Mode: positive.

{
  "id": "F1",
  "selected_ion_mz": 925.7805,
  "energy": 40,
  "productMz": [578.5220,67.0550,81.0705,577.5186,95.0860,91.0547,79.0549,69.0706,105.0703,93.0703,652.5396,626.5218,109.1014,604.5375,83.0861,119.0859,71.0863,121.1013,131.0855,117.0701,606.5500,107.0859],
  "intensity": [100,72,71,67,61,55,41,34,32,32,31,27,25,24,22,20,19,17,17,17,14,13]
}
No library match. No formula scored well. By mass alone: 95.0860 C7H11+, 91.0547 C7H7+, 81.0705 C6H9+, 79.0549 C6H7+, 67.0550 C5H7+. The spectrum may be mixed. RT = 966 s

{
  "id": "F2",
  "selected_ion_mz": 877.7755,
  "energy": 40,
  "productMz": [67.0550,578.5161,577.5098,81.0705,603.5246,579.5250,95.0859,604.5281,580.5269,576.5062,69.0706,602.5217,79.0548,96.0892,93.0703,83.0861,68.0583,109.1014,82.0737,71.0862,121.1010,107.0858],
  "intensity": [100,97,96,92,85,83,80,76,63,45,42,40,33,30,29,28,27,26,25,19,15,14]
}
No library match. No formula scored well. By mass alone: 95.0859 C7H11+, 81.0705 C6H9+, 79.0548 C6H7+, 69.0706 C5H9+, 67.0550 C5H7+. The spectrum may be mixed. RT = 968 s

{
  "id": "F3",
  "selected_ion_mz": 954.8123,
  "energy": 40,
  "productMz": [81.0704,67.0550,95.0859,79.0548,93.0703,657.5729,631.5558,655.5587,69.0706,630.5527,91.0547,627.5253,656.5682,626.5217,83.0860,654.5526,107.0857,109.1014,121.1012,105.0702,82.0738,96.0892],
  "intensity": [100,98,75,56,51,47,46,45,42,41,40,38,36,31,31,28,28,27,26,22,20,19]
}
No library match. No formula scored well. By mass alone: 95.0859 C7H11+, 93.0703 C7H9+, 81.0704 C6H9+, 79.0548 C6H7+, 67.0550 C5H7+. The spectrum may be mixed. RT = 972 s

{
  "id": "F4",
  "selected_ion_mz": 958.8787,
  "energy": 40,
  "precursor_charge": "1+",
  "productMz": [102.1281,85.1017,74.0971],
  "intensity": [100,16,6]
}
Best ion formula, uncertain: C61H116NO6+. Class: Glycerolipids. RT = 967 s

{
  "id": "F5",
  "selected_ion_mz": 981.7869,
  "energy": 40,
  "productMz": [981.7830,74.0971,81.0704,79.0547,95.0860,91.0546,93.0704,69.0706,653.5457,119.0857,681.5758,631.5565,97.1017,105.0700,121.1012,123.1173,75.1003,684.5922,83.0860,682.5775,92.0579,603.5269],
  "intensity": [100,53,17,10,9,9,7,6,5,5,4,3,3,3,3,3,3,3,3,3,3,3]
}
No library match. No formula scored well. By mass alone: 95.0860 C7H11+, 91.0546 C7H7+, 81.0704 C6H9+, 79.0547 C6H7+, 74.0971 C4H12N+. The spectrum may be mixed. RT = 973 s

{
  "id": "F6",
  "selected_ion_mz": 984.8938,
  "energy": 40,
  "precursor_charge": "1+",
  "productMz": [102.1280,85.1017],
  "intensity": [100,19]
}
Best ion formula, uncertain: C63H118NO6+. RT = 969 s

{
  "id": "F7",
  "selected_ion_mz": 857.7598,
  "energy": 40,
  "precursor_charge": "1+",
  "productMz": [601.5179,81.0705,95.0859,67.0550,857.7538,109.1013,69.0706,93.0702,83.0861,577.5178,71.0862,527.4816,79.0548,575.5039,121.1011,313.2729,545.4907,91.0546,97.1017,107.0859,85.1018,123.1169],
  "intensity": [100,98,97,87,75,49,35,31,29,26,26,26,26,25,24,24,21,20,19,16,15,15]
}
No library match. No formula scored well. By mass alone: 109.1013 C8H13+, 95.0859 C7H11+, 81.0705 C6H9+, 69.0706 C5H9+, 67.0550 C5H7+. RT = 969 s

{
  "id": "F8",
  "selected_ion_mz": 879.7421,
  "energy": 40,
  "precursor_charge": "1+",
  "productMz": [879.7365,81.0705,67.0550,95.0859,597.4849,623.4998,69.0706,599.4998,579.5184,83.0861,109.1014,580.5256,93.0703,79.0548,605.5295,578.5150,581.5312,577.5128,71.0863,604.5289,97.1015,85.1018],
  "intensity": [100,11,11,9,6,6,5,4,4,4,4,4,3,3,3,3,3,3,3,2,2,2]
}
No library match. No formula scored well. By mass alone: 95.0859 C7H11+, 83.0861 C6H11+, 81.0705 C6H9+, 69.0706 C5H9+, 67.0550 C5H7+. RT = 967 s

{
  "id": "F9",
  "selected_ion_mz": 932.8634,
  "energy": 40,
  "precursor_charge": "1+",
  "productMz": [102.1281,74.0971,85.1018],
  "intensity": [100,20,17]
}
Best ion formula, uncertain: C59H114NO6+. RT = 966 s

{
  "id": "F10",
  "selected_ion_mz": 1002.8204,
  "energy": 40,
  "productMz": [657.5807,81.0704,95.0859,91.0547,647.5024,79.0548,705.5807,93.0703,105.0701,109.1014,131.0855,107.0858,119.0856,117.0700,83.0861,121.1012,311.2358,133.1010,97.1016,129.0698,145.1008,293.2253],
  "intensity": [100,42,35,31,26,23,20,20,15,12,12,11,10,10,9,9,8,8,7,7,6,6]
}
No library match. No formula scored well. By mass alone: 95.0859 C7H11+, 93.0703 C7H9+, 91.0547 C7H7+, 81.0704 C6H9+, 79.0548 C6H7+. The spectrum may be mixed. RT = 973 s

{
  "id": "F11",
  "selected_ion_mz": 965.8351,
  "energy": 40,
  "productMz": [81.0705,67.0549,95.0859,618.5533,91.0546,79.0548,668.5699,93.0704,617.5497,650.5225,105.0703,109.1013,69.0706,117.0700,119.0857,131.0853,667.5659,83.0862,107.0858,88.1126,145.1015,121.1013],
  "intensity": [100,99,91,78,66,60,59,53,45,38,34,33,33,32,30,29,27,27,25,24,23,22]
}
Composition C62H110NO6+; not identified further. Class: Glycerolipids. What was isolated is the M+1 isotope of that ion. RT = 972 s

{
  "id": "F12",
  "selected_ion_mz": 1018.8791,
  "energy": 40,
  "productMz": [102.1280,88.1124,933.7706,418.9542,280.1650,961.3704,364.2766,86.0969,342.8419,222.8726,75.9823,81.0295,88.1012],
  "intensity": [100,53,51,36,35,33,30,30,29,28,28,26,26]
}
Best ion formula, uncertain: C66H116NO6+. RT = 972 s

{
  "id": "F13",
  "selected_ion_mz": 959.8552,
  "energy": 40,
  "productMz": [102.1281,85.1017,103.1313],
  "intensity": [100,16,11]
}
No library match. No formula scored well. By mass alone: 102.1281 C6H16N+, 85.1017 C6H13+. The spectrum may be mixed. RT = 968 s

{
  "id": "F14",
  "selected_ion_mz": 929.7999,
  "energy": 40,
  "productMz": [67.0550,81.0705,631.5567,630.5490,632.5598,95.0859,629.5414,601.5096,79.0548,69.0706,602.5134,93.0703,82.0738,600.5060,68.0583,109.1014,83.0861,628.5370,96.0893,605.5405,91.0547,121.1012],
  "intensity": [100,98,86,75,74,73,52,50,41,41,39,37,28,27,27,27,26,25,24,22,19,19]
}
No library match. No formula scored well. By mass alone: 95.0859 C7H11+, 81.0705 C6H9+, 79.0548 C6H7+, 69.0706 C5H9+, 67.0550 C5H7+. The spectrum may be mixed. RT = 970 s

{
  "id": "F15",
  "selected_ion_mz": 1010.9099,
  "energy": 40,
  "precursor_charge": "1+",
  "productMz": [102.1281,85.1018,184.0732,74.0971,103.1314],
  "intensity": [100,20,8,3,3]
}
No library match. No formula scored well. By mass alone: 102.1281 C6H16N+, 85.1018 C6H13+. RT = 971 s

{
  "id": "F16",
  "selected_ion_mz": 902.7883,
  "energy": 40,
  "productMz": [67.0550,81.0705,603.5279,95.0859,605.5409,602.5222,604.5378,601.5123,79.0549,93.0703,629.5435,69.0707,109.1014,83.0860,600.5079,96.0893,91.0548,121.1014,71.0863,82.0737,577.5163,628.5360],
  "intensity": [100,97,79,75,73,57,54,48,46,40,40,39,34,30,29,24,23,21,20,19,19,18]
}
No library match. No formula scored well. By mass alone: 95.0859 C7H11+, 93.0703 C7H9+, 81.0705 C6H9+, 79.0549 C6H7+, 67.0550 C5H7+. The spectrum may be mixed. RT = 972 s

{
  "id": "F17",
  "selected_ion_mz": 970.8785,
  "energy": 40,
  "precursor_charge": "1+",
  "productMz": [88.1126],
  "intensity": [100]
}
Composition C62H116NO6+; not identified further. Class: Glycerolipids. RT = 969 s

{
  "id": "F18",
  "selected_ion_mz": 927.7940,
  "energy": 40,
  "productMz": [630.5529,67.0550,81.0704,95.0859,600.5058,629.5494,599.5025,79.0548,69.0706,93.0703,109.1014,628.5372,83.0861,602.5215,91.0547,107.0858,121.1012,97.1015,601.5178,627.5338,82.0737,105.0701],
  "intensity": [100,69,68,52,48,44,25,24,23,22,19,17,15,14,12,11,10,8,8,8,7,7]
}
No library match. No formula scored well. By mass alone: 95.0859 C7H11+, 81.0704 C6H9+, 79.0548 C6H7+, 69.0706 C5H9+, 67.0550 C5H7+. The spectrum may be mixed. RT = 968 s

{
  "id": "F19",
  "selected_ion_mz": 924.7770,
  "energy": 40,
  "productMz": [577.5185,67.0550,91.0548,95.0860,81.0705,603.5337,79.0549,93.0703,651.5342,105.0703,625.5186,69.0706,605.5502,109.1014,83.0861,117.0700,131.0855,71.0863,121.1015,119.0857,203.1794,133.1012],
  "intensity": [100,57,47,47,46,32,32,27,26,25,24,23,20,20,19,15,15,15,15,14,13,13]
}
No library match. No formula scored well. By mass alone: 95.0860 C7H11+, 91.0548 C7H7+, 81.0705 C6H9+, 79.0549 C6H7+, 67.0550 C5H7+. The spectrum may be mixed. RT = 966 s

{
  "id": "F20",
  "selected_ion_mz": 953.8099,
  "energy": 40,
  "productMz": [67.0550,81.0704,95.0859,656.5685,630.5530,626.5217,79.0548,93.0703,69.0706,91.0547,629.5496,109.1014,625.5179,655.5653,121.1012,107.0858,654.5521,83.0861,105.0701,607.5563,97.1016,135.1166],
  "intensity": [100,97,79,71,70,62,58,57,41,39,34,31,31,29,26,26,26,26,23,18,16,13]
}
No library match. No formula scored well. By mass alone: 95.0859 C7H11+, 93.0703 C7H9+, 81.0704 C6H9+, 79.0548 C6H7+, 67.0550 C5H7+. The spectrum may be mixed. RT = 972 s

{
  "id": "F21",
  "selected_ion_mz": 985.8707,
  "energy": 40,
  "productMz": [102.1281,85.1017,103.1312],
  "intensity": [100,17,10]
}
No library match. No formula scored well. By mass alone: 102.1281 C6H16N+, 85.1017 C6H13+. The spectrum may be mixed. RT = 969 s

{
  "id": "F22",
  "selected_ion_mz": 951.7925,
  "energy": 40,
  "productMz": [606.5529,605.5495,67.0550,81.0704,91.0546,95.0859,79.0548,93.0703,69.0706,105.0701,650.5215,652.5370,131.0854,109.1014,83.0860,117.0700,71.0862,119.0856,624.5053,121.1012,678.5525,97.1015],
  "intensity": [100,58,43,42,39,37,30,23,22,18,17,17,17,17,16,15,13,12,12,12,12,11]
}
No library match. No formula scored well. By mass alone: 95.0859 C7H11+, 91.0546 C7H7+, 81.0704 C6H9+, 79.0548 C6H7+, 67.0550 C5H7+. The spectrum may be mixed. RT = 970 s

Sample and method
Organism or sample type: Mus musculus
Mass spectrometer: Thermo Q Exactive Plus Orbitrap
Genotype: Fgf21 floxed control (wild type)
Time: 2 weeks post-surgery
Method: positive ion mode, reversed phase C18
Treatment: transverse aortic constriction
Material: heart
Run details: surgery: TAC
Data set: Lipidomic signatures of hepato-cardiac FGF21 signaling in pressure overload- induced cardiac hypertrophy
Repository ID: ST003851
